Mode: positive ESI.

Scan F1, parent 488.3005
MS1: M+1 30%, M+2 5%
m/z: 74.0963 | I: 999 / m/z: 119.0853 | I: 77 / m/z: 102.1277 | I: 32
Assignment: Best ion formula, uncertain: C28H42NO6+. This scan alone may not settle the call. It comes off at 76 s. Collision energy 30.

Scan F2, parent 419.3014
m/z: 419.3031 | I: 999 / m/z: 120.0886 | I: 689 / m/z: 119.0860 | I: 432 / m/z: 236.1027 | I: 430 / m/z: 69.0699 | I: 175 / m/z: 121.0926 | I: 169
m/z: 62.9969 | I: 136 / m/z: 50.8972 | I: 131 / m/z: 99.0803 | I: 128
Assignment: By mass alone: 99.0803 C6H11O+, 69.0699 C5H9+. No formula scored well. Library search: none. The spectrum may be mixed. It comes off at 76 s. Collision energy 30.

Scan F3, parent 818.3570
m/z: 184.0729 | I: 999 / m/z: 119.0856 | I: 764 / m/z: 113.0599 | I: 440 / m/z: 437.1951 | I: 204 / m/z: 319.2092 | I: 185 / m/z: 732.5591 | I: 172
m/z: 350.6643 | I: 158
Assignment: By mass alone: 119.0856 C9H11+, 113.0599 C6H9O2+. No formula scored well. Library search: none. It comes off at 75 s. Collision energy 30.

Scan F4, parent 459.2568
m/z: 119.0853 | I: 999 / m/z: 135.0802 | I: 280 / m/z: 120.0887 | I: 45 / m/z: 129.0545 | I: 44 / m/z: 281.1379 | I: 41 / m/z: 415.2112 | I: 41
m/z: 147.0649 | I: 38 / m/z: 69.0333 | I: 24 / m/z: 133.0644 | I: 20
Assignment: By mass alone: 135.0802 C9H11O+, 119.0853 C9H11+. No formula scored well. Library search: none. It comes off at 76 s. Collision energy 30.

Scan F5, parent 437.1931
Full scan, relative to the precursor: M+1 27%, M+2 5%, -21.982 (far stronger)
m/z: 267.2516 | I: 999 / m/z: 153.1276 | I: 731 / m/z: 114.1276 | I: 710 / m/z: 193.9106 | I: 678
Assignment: Best ion formula, uncertain: C24H30NaO6+. This scan alone may not settle the call. Much of the strong signal is not assigned to this ion. It comes off at 76 s. Collision energy 30.

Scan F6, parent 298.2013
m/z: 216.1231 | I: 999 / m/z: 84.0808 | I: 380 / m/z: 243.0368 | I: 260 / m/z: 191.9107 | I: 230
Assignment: Likely formula C16H27NO4 ([M+H]+, ion C16H28NO4+). The spectrum may be mixed. It comes off at 76 s. Collision energy 30.

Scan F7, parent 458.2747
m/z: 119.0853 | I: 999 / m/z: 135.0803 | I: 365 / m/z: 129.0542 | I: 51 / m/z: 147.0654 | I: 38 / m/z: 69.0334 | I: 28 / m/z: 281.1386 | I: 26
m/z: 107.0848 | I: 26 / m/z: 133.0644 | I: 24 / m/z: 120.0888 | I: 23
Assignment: By mass alone: 135.0803 C9H11O+, 129.0542 C6H9O3+, 119.0853 C9H11+. Candidate ion formulas, none certain: C23H40NO8+ (score 0.90, explains 86%). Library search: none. The spectrum may be mixed. It comes off at 76 s. Collision energy 30.

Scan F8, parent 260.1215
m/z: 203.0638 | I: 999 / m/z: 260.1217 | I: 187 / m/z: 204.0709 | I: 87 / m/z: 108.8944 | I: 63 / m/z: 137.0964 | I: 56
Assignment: Best ion formula, uncertain: C14H18N3S+. It comes off at 76 s. Collision energy 30.

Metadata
Sample origin: Caenorhabditis elegans
Mass spectrometer: Thermo Orbitrap ID-X Tribrid
This injection: material: whole worms (day 1 adults); time: day 1 adult; genotype: osm-8(dr170) mutant; medium: NGM plates with OP50, 51 mM NaCl; method: positive mode lipidomics, C18; sample source: C.Elegans tissue
Dataset: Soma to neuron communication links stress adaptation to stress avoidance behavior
